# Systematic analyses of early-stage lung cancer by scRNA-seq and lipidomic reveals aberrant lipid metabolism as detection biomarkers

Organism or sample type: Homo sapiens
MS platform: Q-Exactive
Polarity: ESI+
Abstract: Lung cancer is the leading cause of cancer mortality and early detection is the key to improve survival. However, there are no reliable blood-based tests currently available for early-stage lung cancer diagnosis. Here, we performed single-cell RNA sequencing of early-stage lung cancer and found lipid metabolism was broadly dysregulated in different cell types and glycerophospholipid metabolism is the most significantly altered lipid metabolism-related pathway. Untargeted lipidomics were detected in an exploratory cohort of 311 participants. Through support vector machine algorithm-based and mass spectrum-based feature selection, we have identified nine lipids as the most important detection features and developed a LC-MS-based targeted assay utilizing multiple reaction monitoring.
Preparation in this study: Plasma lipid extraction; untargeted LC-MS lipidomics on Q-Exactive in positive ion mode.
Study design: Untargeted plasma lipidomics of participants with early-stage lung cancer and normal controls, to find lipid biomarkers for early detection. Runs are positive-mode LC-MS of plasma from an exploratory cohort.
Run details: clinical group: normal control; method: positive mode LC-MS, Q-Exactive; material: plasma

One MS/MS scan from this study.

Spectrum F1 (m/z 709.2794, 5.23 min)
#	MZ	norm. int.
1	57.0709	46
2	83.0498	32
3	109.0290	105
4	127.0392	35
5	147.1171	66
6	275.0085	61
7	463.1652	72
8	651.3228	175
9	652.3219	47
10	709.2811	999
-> Fragments with one fitting formula: 147.1171 C11H15+, 57.0709 C4H9+.
